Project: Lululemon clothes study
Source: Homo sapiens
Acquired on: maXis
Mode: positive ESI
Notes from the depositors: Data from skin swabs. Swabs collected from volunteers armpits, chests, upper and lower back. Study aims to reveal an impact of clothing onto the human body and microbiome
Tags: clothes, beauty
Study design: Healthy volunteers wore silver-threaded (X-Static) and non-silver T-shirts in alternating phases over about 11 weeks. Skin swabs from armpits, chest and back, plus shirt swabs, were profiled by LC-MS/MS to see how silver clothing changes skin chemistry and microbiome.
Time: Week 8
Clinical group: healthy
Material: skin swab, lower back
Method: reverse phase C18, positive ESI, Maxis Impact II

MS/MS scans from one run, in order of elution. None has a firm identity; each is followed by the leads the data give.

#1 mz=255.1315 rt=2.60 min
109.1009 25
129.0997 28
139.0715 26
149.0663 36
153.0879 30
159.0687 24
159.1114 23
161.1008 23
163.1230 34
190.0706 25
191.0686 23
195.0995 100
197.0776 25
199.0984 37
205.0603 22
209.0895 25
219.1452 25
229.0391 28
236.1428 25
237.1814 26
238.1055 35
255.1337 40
Losses from the precursor: NH3 to 238.1055, C2H6O to 209.0895.

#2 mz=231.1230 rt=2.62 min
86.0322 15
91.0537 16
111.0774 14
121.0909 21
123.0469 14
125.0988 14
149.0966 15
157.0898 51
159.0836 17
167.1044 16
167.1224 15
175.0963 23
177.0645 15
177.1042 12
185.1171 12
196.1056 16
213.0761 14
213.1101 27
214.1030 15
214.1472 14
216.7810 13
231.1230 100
Best ion formula, uncertain: C11H19O5+. A better scan would help confirm this. Much of the strong signal is not assigned to this ion.

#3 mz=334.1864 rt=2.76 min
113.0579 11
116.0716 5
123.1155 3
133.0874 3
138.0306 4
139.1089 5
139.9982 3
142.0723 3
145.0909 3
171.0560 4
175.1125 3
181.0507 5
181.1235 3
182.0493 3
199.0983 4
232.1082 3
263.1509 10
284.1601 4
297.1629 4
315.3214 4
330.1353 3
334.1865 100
Fragments with one fitting formula: 116.0716 C5H10NO2+.
